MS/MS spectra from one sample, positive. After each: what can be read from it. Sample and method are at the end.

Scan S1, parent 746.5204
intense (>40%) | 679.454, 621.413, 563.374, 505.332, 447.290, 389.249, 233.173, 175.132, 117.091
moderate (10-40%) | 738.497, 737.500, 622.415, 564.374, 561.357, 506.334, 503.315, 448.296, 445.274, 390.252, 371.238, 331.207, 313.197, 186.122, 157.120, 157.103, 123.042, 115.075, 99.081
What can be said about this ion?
Small ions: 157.103 C12H13+. Formula: undetermined. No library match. RT = 549 s

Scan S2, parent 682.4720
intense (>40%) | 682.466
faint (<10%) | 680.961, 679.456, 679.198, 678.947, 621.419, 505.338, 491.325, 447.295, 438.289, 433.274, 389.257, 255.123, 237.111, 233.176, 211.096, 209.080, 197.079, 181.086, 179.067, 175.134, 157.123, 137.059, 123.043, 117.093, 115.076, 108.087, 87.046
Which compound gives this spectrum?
Small ions: 117.093 C6H13O2+. Formula: undetermined. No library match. RT = 628 s

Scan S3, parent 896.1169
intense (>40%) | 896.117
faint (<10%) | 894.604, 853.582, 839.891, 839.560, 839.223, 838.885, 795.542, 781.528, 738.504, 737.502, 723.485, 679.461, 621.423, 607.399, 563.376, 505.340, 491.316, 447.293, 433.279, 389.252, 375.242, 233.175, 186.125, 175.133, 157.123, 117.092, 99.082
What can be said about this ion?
Small ions: 117.092 C6H13O2+, 99.082 C6H11O+. Formula: undetermined. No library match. RT = 589 s

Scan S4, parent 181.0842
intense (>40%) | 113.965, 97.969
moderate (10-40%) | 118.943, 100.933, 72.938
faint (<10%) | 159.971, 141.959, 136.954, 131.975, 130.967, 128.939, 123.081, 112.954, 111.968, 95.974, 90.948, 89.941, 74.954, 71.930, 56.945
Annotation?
Likely inorganic or metal-containing ion. Confidence 0.80. RT = 749 s

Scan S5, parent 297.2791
intense (>40%) | 149.132 [C11H17+], 135.117 [C10H15+], 121.101 [C9H13+], 107.086 [C8H11+], 97.102 [C7H13+], 97.065 [C6H9O+], 95.086 [C7H11+], 93.071 [C7H9+], 83.086 [C6H11+], 81.071 [C6H9+]
moderate (10-40%) | 265.252 [C18H33O+ loss of CH4O], 247.242 [C18H31+ loss of CH6O2], 191.180, 177.164, 163.148 [C12H19+], 153.128 [C10H17O+], 139.112 [C9H15O+], 125.097 [C8H13O+], 123.117 [C9H15+], 111.117 [C8H15+], 111.081 [C7H11O+], 109.102 [C8H13+], 91.055 [C7H7+], 79.055 [C6H7+], 69.071 [C5H9+], 67.055 [C5H7+]
faint (<10%) | 195.175 [C13H23O+], 136.121
Annotation?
Likely formula C19H36O2 ([M+H]+, ion C19H37O2+). Class: Fatty Acyls. Confidence 0.83. RT = 485 s

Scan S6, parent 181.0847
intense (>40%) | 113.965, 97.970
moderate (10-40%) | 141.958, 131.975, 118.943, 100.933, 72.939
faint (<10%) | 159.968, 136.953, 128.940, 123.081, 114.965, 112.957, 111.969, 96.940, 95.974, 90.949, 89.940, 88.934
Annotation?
Likely inorganic or metal-containing ion. Confidence 0.80. RT = 748 s

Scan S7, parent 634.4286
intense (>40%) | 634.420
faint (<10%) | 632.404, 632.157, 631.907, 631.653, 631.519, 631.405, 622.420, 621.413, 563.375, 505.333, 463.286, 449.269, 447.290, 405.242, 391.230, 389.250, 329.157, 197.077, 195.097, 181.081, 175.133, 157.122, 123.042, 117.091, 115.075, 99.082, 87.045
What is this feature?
Small ions: 99.082 C6H11O+, 87.045 C4H7O2+. Formula: undetermined. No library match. RT = 579 s

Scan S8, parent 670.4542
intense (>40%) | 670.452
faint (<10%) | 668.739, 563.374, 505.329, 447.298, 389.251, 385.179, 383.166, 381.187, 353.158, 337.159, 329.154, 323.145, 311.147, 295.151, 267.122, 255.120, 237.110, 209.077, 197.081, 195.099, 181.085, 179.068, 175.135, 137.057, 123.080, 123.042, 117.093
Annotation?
Small ions: 117.093 C6H13O2+. Formula: undetermined. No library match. RT = 517 s

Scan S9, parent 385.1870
intense (>40%) | 255.122, 183.066 [C9H11O4+], 123.043 [C5H8NaO2+]
moderate (10-40%) | 385.186 [C17H30NaO8+ precursor], 383.203, 383.178, 311.151 [C16H23O6+ loss of CH7NaO2], 295.155, 253.139, 253.106 [C11H18NaO5+], 237.112 [C11H18NaO4+], 223.097 [C10H16NaO4+], 221.117 [C11H18NaO3+], 211.098 [C11H15O4+], 209.080 [C9H14NaO4+], 197.081, 195.101, 182.089, 181.085 [C8H14NaO3+], 179.107 [C11H15O2+], 179.069 [C8H12NaO3+], 177.091 [C11H13O2+], 165.055 [C9H9O3+], 163.075 [C8H12NaO2+], 137.059 [C6H10NaO2+], 123.083, 121.063 [C6H10NaO+]
faint (<10%) | 135.082 [C9H11O+]
Annotation?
Ion formula probably C17H30NaO8+. Confidence 0.60. RT = 632 s

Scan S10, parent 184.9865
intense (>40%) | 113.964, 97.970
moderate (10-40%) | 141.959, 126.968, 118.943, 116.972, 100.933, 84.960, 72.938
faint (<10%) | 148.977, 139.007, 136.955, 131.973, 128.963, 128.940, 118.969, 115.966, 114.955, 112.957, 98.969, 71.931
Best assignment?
Likely inorganic or metal-containing ion. Confidence 0.80. RT = 743 s

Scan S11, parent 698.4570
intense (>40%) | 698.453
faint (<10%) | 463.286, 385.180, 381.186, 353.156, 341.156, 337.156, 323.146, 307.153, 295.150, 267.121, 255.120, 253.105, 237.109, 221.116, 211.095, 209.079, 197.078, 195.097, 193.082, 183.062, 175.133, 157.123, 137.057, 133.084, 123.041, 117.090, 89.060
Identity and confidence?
Small ions: 89.060 C4H9O2+. Formula: undetermined. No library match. RT = 546 s

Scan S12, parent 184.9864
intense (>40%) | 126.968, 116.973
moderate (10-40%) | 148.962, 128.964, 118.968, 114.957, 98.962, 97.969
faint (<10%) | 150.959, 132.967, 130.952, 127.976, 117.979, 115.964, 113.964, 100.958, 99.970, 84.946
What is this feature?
Likely inorganic or metal-containing ion. Confidence 0.80. RT = 739 s

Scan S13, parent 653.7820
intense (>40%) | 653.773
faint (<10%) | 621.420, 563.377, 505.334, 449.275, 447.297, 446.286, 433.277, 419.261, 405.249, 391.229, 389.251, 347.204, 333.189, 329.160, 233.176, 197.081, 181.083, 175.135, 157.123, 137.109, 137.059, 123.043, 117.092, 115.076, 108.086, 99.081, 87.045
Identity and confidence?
Small ions: 87.045 C4H7O2+. Formula: undetermined. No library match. RT = 589 s

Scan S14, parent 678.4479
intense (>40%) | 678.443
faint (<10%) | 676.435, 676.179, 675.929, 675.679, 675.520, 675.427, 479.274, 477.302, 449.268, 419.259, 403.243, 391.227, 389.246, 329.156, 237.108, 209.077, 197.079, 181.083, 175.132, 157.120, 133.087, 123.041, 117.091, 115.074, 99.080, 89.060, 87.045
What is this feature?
Small ions: 89.060 C4H9O2+, 87.045 C4H7O2+. Formula: undetermined. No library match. RT = 572 s

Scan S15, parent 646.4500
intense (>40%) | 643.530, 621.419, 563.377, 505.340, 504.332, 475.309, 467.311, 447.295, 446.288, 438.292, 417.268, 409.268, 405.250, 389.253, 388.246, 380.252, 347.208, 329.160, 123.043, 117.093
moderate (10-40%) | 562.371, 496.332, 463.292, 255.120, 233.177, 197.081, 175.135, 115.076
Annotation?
Small ions: 117.093 C6H13O2+. Formula: undetermined. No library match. RT = 593 s

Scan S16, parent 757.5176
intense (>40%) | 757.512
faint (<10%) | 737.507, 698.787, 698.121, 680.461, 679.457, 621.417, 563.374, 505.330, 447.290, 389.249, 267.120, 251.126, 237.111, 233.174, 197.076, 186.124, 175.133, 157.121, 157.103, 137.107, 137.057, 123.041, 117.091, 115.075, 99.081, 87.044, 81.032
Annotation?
Small ions: 157.103 C12H13+, 87.044 C4H7O2+. Formula: undetermined. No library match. RT = 548 s

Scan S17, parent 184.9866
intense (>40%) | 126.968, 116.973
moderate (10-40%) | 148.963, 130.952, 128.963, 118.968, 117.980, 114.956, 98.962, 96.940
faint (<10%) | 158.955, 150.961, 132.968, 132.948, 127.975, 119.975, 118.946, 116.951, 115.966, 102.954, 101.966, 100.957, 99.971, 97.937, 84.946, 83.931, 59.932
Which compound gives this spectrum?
Likely inorganic or metal-containing ion. Confidence 0.80. RT = 736 s

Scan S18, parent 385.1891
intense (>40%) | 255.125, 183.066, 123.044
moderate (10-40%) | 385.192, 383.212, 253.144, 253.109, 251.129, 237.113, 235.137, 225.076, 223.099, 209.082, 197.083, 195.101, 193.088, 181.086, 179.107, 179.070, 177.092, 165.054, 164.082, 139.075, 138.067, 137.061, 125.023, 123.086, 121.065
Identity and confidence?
Reads as calcium adduct ion (CaC17H33N2O3S+). Confidence 0.59. RT = 637 s

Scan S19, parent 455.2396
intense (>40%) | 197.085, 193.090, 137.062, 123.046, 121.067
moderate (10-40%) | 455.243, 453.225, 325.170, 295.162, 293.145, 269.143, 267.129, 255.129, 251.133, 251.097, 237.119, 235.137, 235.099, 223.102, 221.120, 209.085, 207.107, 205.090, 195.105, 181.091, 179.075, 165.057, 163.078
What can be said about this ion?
Formula: undetermined. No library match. RT = 699 s

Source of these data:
Species: Mus musculus
Instrument: maXis
Preparation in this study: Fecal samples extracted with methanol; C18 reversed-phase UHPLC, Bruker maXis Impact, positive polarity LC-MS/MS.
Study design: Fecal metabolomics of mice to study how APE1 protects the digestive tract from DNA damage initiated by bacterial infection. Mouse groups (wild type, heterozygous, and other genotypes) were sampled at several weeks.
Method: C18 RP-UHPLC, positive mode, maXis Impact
Material: feces
Extract: methanol
Study: SEED Mouse Fecal
